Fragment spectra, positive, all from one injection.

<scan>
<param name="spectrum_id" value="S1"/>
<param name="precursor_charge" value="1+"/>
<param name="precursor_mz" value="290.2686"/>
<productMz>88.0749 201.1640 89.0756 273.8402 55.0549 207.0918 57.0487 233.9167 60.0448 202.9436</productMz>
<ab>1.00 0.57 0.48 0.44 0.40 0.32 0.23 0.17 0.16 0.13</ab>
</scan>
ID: Ion formula probably C16H36NO3+. Much of the strong signal is not assigned to this ion. Retention time: 5.7 min.

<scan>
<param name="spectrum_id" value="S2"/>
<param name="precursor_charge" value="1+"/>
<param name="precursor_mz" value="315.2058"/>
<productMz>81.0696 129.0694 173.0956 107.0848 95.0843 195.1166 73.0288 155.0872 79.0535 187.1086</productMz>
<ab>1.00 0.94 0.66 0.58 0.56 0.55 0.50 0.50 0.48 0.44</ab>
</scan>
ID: Tentative formulas, best first: C19H27N2O2+ (68% of fragment height). Small ions: 129.0694 C10H9+, 107.0848 C8H11+, 81.0696 C6H9+, 79.0535 C6H7+, 73.0288 C3H5O2+. Retention time: 5.7 min.

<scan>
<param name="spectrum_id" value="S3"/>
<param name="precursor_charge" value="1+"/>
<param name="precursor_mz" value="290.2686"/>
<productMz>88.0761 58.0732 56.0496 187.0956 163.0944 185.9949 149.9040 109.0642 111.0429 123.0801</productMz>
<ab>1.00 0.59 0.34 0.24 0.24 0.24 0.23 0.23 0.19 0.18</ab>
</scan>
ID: Ion formula probably C16H36NO3+. Much of the strong signal is not assigned to this ion. Retention time: 5.7 min.

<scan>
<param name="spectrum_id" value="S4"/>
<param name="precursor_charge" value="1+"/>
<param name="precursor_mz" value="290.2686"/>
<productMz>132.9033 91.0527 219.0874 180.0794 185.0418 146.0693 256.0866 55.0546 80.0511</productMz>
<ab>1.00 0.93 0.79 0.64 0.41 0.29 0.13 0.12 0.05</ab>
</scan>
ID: Ion formula probably C16H36NO3+. A better scan would help confirm this. Much of the strong signal is not assigned to this ion. Retention time: 5.7 min.

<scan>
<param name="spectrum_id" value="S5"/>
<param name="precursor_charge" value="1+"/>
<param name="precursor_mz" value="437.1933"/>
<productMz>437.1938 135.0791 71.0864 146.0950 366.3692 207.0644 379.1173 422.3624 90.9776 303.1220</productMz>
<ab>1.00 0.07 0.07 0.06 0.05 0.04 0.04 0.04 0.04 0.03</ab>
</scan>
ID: Ion formula probably C24H30NaO6+. A better scan would help confirm this. Retention time: 5.8 min.

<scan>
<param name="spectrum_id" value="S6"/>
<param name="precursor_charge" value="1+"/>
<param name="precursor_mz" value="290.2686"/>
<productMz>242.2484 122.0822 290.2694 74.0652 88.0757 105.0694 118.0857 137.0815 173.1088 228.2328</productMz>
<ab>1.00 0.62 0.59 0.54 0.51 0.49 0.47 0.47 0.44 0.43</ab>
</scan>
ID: Ion C16H36NO3+, likely [M+H]+ of C16H35NO3; structure open. Retention time: 5.8 min.

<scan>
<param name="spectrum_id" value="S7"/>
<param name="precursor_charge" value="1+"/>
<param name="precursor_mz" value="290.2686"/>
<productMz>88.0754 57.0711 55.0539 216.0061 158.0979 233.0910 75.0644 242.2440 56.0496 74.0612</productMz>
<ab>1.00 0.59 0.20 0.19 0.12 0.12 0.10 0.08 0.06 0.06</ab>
<annotation>"C4H10NO+" "" "C4H7+" "" "" "" "" "" "C3H6N+" ""</annotation>
</scan>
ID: Ion formula C16H36NO3+; adduct and structure open. A better scan would help confirm this. Estimated probability 0.98. Retention time: 5.8 min.

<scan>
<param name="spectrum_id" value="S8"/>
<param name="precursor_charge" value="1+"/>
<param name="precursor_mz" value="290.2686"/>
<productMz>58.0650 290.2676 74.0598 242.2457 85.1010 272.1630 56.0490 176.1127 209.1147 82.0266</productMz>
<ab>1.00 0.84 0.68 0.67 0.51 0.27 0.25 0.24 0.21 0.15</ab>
<annotation>"C3H8N+" "C16H36NO3+ (precursor)" "C3H8NO+" "" "C6H13+" "" "C3H6N+" "" "" ""</annotation>
</scan>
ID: Ion C16H36NO3+, likely [M+H]+ of C16H35NO3; structure open. Estimated probability 0.71. Retention time: 5.8 min.
Chance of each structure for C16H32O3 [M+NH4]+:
  0.17 16-hydroxypalmitic acid, O=C(O)CCCCCCCCCCCCCCCO
  0.83 other

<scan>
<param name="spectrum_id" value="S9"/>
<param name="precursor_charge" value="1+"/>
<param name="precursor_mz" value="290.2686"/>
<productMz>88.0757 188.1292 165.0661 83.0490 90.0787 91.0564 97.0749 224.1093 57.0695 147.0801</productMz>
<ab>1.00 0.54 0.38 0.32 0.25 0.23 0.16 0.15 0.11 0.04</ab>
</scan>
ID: Ion formula probably C16H36NO3+. Much of the strong signal is not assigned to this ion. Retention time: 5.8 min.

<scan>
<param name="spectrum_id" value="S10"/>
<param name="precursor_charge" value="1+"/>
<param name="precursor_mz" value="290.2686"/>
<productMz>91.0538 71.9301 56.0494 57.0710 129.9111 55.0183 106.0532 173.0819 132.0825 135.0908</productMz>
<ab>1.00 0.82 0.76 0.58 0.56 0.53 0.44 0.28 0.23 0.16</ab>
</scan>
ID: Ion formula probably C16H36NO3+. A better scan would help confirm this. Retention time: 5.8 min.

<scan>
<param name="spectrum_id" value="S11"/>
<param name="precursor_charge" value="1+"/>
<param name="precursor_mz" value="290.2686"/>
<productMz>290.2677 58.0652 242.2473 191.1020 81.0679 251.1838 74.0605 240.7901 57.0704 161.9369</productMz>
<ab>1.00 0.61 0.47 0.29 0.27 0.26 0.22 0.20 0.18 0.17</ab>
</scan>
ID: Ion formula C16H36NO3+; adduct and structure open. Retention time: 5.8 min.

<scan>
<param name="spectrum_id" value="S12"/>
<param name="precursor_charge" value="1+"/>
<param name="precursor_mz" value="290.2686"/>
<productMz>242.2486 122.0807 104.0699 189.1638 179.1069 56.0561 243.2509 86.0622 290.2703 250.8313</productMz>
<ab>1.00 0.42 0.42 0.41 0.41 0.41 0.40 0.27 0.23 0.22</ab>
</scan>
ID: Ion formula probably C16H36NO3+. Much of the strong signal is not assigned to this ion. Retention time: 5.8 min.

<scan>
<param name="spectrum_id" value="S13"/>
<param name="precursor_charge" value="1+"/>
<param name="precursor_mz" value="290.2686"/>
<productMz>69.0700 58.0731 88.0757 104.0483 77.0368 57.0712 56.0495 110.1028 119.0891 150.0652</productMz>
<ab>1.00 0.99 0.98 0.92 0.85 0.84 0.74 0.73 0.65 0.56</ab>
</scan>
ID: Ion C16H36NO3+, likely [M+H]+ of C16H35NO3; structure open. Retention time: 5.8 min.

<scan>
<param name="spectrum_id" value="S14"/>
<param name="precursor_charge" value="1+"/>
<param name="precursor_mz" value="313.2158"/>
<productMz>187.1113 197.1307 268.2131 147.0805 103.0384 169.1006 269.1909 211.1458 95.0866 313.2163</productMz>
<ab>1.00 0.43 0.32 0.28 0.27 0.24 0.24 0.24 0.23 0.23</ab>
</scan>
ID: Ion C21H29O2+, likely [M+H]+ of C21H28O2; structure open. Retention time: 5.8 min.

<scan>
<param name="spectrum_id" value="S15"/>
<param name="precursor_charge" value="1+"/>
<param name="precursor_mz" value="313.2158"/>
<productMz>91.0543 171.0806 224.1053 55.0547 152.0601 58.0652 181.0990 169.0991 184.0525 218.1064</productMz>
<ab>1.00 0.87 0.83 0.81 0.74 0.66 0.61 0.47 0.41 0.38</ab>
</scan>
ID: Ion C21H29O2+, likely [M+H]+ of C21H28O2; structure open. Much of the strong signal is not assigned to this ion. Retention time: 5.8 min.

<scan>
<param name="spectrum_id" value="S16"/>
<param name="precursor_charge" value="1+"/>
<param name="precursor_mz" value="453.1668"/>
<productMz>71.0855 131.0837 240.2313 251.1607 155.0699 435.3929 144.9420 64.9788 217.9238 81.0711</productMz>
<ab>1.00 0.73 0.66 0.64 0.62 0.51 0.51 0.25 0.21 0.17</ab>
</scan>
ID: Tentative formulas, best first: C19H30N2NaO7S+ (58% of fragment height). Small ions: 71.0855 C5H11+. Retention time: 5.8 min.

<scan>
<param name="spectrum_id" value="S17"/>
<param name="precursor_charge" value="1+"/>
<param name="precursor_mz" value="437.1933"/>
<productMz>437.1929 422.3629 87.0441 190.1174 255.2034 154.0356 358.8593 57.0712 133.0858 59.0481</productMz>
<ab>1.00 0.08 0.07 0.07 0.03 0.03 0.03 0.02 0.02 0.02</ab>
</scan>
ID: Ion formula probably C24H30NaO6+. A better scan would help confirm this. Retention time: 5.8 min.

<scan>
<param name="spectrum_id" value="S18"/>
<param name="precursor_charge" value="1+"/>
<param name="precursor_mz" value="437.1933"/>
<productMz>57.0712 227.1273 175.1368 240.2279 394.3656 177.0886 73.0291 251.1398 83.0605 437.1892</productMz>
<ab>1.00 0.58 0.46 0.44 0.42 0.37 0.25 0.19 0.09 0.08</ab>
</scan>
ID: Ion formula probably C24H30NaO6+. A better scan would help confirm this. Retention time: 5.8 min.

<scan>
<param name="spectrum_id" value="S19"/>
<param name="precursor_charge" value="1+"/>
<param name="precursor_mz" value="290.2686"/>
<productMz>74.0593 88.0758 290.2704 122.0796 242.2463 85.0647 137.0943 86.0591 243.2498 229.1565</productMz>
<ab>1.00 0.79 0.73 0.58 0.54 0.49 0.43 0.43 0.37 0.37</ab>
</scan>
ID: Ion formula probably C16H36NO3+. Retention time: 5.8 min.

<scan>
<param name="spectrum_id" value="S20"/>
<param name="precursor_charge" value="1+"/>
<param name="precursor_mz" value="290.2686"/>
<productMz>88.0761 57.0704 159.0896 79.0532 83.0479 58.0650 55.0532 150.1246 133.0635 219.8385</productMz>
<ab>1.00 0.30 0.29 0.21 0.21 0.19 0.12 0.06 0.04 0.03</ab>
<annotation>"C4H10NO+" "C4H9+" "" "C6H7+" "" "C3H8N+" "" "" "" ""</annotation>
</scan>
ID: Ion C16H36NO3+, likely [M+H]+ of C16H35NO3; structure open. Estimated probability 0.77. Retention time: 5.8 min.
Chance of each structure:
  0.11 2-[decyl-[2-(2-hydroxyethoxy)ethyl]amino]ethanol, CCCCCCCCCCN(CCO)CCOCCO as [M+H]+
  0.07 16-hydroxypalmitic acid, O=C(O)CCCCCCCCCCCCCCCO as [M+NH4]+
  0.05 2-[2-hydroxyethyl(3-nonoxypropyl)amino]ethanol, CCCCCCCCCOCCCN(CCO)CCO as [M+H]+
  0.77 other

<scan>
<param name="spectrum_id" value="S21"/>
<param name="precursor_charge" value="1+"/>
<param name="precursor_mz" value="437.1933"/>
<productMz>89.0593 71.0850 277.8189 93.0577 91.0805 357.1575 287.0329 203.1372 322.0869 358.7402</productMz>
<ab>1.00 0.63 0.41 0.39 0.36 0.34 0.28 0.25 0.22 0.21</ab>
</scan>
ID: Ion formula probably C24H30NaO6+. A better scan would help confirm this. Much of the strong signal is not assigned to this ion. Retention time: 5.8 min.

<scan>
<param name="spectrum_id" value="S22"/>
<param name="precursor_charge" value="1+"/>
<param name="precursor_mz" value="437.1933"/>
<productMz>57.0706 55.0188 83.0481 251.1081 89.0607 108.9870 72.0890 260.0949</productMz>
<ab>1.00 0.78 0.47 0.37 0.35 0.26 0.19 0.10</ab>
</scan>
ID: Ion formula probably C24H30NaO6+. A better scan would help confirm this. Retention time: 5.8 min.

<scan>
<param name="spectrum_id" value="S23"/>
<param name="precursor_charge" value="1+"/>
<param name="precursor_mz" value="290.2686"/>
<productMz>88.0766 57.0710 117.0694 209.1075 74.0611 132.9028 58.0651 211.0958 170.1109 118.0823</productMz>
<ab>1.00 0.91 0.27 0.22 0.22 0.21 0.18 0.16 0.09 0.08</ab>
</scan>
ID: Ion formula C16H36NO3+; adduct and structure open. A better scan would help confirm this. Retention time: 5.9 min.

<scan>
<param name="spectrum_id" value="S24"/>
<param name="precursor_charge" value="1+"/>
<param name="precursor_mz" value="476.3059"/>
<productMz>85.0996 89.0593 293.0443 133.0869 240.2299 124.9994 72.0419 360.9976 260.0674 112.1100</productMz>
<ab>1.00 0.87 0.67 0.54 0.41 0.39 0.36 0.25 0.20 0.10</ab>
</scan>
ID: Ion formula probably C20H46NO11+. Much of the strong signal is not assigned to this ion. Retention time: 5.9 min.

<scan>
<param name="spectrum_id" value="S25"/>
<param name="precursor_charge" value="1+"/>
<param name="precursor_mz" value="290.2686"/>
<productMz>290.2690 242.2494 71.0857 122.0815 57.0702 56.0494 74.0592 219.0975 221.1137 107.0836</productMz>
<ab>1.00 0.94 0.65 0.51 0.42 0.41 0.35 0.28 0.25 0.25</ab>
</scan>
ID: Ion formula probably C16H36NO3+. Retention time: 5.9 min.

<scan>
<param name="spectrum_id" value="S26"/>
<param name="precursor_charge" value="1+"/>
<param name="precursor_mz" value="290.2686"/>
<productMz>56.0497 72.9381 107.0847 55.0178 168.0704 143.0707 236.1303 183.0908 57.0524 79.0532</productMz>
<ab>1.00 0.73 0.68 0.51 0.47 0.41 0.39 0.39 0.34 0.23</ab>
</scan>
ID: Ion formula probably C16H36NO3+. A better scan would help confirm this. Retention time: 5.9 min.

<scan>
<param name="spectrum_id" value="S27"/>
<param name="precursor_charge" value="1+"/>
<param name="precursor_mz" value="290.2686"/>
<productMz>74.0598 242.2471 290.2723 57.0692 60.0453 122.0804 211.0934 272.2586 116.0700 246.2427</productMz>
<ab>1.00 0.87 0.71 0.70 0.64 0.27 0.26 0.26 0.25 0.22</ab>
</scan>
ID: Tentative formulas, best first: C16H36NO3+ (57% of fragment height). The first would be C16H35NO3 as [M+H]+. Assuming C16H36NO3+: fragment formulas: 272.2586 C16H34NO2+, 246.2427 C14H32NO2+, 242.2471 C15H32NO+, 122.0804 C4H12NO3+, 116.0700 C5H10NO2+, 74.0598 C3H8NO+, 60.0453 C2H6NO+, 57.0692 C4H9+. Precursor loses H2O to 272.2586. Retention time: 5.9 min.

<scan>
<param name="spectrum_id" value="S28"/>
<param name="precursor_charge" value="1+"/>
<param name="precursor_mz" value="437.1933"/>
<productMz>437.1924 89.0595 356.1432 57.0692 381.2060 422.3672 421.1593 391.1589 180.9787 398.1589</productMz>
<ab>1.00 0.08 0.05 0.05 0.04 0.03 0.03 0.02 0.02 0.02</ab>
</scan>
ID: Ion formula probably C24H30NaO6+. A better scan would help confirm this. Retention time: 5.9 min.

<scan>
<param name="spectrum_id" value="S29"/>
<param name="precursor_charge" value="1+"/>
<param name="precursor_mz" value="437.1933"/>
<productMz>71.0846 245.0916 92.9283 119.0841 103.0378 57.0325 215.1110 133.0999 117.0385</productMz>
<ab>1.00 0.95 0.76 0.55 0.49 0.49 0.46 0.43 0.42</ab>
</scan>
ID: Ion formula probably C24H30NaO6+. A better scan would help confirm this. Retention time: 5.9 min.

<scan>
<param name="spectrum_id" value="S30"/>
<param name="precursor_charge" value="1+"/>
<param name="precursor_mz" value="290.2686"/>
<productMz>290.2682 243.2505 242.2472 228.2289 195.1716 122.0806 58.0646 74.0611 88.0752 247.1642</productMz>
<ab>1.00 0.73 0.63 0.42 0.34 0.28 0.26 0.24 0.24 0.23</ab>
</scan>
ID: Ion formula probably C16H36NO3+. Retention time: 5.9 min.

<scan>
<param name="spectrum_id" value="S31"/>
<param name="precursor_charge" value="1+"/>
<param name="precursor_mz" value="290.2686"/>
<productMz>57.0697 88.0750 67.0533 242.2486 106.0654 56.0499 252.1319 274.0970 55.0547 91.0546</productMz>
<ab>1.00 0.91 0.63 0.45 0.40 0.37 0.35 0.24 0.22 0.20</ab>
<annotation>"C4H9+" "C4H10NO+" "C5H7+" "C15H32NO+ (loss of CH4O2)" "" "C3H6N+" "" "" "C4H7+" "C7H7+ (loss of C9H29NO3)"</annotation>
</scan>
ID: Ion C16H36NO3+, likely [M+H]+ of C16H35NO3; structure open. Estimated probability 0.73. Retention time: 5.9 min.
Chance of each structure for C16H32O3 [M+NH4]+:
  0.16 hydroxyhexadecanoate, CCCCCCCCCCCCCCC(O)C(=O)O
  0.06 hexadecaneperoxoic acid, CCCCCCCCCCCCCCCC(=O)OO
  0.78 other

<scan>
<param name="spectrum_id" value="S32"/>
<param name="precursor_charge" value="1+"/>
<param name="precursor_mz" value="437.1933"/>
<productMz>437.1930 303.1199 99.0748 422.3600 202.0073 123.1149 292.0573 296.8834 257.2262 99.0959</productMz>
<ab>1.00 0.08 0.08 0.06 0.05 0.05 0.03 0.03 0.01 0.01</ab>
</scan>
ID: Ion formula probably C24H30NaO6+. A better scan would help confirm this. Retention time: 5.9 min.

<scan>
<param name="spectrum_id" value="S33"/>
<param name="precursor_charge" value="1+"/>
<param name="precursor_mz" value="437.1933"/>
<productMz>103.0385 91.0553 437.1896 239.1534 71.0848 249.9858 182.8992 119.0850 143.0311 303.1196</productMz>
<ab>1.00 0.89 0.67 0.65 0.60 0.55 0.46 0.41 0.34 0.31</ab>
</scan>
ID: Small ions: 119.0850 C9H11+, 103.0385 C4H7O3+, 71.0848 C5H11+. Retention time: 5.9 min.

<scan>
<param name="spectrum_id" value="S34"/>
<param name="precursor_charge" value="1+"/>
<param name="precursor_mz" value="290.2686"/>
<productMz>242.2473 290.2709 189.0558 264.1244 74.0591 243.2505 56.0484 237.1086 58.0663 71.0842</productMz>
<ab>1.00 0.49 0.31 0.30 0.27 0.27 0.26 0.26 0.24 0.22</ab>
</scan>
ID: Ion formula C16H36NO3+; adduct and structure open. Retention time: 5.9 min.

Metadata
Organism or sample type: Tunicata
MS platform: 6545 Q-TOF LC/MS
Preparation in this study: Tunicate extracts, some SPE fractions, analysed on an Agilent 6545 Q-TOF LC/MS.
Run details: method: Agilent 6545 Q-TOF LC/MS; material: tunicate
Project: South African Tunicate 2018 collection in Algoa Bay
